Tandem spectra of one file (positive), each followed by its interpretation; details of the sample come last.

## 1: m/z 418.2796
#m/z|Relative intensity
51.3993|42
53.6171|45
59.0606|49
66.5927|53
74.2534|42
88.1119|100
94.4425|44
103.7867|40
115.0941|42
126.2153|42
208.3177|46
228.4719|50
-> Best ion formula, uncertain: C21H40NO7+. This scan alone may not settle the call. Much of the strong signal is not assigned to this ion. The spectrum may be mixed. Eluted at 5.3 min. CE 30.

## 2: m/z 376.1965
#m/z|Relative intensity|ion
88.1119|100|C5H14N+
97.0646|52|C6H9O+
99.0442|59|C5H7O2+
109.1012|48|C8H13+
113.0595|42|C6H9O2+
184.0857|42|
341.3042|63|
-> Best ion formula, uncertain: C17H30NO8+. Confidence 0.57. The spectrum may be mixed. Eluted at 5.4 min. CE 30.

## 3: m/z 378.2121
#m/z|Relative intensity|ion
85.0647|52|C5H9O+
97.0644|100|C6H9O+
99.0439|77|C5H7O2+
113.0594|62|C6H9O2+
115.0744|52|C6H11O2+
137.0959|48|C9H13O+
141.0907|65|C8H13O2+
247.8602|43|
258.9877|52|
351.6590|47|
-> Ion C17H32NO8+, likely [M+NH4]+ of C17H28O8; structure open. This scan alone may not settle the call. Confidence 0.86. Eluted at 5.4 min. CE 30.
Possible structures for C17H28O8 [M+NH4]+ (probability): 0.34 C(OCC(COCC1CO1)(COCC1CO1)COCC1CO1)C1CO1 | 0.05 CCC(=O)OCC(COC(=O)CC)(COC(=O)CC)COC(=O)CC | 0.61 not listed

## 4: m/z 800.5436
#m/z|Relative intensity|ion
84.0808|3|
86.0963|2|
124.9995|3|
166.1594|2|
184.0731|100|C5H15NO4P+
185.0769|8|
-> Ion C43H79NO10P+, likely [M+H]+ of C43H78NO10P; structure open. Confidence 0.78. Eluted at 5.4 min. CE 30.

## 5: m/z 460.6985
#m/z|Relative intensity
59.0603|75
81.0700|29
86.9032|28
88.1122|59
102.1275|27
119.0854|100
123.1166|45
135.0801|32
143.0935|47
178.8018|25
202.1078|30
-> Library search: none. Formula: undetermined. Fragments with one fitting formula: 135.0801 C9H11O+, 123.1166 C9H15+, 119.0854 C9H11+, 102.1275 C6H16N+, 88.1122 C5H14N+, 81.0700 C6H9+, 59.0603 C2H7N2+. The spectrum may be mixed. Eluted at 5.5 min. CE 30.

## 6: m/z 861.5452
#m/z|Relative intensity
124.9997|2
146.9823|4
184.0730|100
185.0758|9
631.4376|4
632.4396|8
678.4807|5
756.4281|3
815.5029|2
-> Best ion formula, uncertain: C48H79NO10P+. What was isolated is the M+1 isotope of that ion. Confidence 0.71. Eluted at 5.5 min. CE 30.

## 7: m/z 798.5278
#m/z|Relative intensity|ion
86.0963|4|
184.0733|100|C5H15NO4P+
-> Best ion formula, uncertain: C43H77NO10P+. Confidence 0.89. The spectrum may be mixed. Eluted at 5.5 min. CE 30.

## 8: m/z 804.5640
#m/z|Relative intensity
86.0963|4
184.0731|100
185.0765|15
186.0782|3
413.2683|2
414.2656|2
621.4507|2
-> Best ion formula, uncertain: C43H81NO10P+. What was isolated is the M+2 isotope of that ion. Confidence 0.57. Eluted at 5.6 min. CE 30.

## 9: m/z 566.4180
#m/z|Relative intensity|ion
88.1114|15|C5H14N+
104.1069|70|C5H14NO+
184.0734|100|C5H15NO4P+
548.4094|25|
566.4211|22|C29H61NO7P+ precursor
-> Likely the lipid LPC 21:0 (C29H60NO7P, [M+H]+). Confidence 0.82. Eluted at 5.6 min. CE 30.

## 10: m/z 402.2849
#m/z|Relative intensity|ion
69.9006|36|
88.1122|100|C5H14N+
102.1279|36|C6H16N+
120.0051|31|
123.0800|39|C8H11O+
299.8885|32|
396.7232|32|
-> Best ion formula, uncertain: C21H40NO6+. Confidence 0.54. The spectrum may be mixed. Eluted at 5.6 min. CE 30.

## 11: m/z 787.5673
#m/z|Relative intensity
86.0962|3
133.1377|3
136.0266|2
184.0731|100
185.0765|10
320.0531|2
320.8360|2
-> Best ion formula, uncertain: C43H81NO9P+. Eluted at 5.6 min. CE 30.

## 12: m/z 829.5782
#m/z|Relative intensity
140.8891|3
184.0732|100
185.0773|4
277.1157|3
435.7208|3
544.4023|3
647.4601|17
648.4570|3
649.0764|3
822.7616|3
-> Best ion formula, uncertain: C45H83NO10P+. What was isolated is the M+1 isotope of that ion. Confidence 0.70. Eluted at 5.8 min. CE 30.

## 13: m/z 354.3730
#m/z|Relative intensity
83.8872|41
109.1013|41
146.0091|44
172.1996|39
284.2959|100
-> Best ion formula, uncertain: C23H48NO+. This scan alone may not settle the call. The spectrum may be mixed. Eluted at 5.8 min. CE 30.

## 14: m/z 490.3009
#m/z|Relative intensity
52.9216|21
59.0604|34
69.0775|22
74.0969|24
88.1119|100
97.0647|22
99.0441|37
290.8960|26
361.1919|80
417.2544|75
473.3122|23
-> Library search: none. Formula: undetermined. Fragments with one fitting formula: 99.0441 C5H7O2+, 97.0647 C6H9O+, 88.1119 C5H14N+, 59.0604 C2H7N2+. The spectrum may be mixed. Eluted at 5.9 min. CE 30.

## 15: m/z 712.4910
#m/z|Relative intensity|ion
78.6269|5|
80.6786|5|
89.6575|4|
171.7357|5|
184.0733|100|C5H15NO4P+
260.9231|5|
-> Best ion formula, uncertain: C39H71NO8P+. Eluted at 5.9 min. CE 30.

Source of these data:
Acquired on: Thermo Orbitrap ID-X Tribrid
Run type: pooled QC
Method: positive mode lipidomics, C18
This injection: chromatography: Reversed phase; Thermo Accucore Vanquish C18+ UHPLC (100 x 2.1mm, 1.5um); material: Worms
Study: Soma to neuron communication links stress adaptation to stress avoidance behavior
